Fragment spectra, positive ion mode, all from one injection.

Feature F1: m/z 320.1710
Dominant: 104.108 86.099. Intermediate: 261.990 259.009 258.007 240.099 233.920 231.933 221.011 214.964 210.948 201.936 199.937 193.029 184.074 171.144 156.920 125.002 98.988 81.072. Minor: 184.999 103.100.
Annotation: Low-mass fragments fit 104.108 C5H14NO+, 103.100 C3H11N4+, 86.099 C5H12N+, 81.072 C6H9+. Elutes at 3.7 min.

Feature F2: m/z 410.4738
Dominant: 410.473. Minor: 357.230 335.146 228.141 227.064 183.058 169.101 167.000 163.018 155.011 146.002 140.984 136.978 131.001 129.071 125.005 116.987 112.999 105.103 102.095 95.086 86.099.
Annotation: Tentative composition C28H60N+. A better scan would help confirm this. Elutes at 4.3 min.

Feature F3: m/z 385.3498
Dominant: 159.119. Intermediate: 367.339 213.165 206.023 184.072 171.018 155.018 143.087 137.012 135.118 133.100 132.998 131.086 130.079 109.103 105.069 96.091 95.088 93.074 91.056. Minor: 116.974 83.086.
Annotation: Tentative composition C27H45O+. Elutes at 4.3 min.

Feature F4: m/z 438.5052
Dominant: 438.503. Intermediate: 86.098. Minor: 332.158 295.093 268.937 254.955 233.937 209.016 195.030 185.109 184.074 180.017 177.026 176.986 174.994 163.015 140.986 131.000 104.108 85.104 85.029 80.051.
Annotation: Low-mass fragments fit 104.108 C5H14NO+, 86.098 C5H12N+, 80.051 C5H6N+. Elutes at 4.4 min.

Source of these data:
Source: Mus musculus
MS platform: maXis
Material: heart tissue
Health: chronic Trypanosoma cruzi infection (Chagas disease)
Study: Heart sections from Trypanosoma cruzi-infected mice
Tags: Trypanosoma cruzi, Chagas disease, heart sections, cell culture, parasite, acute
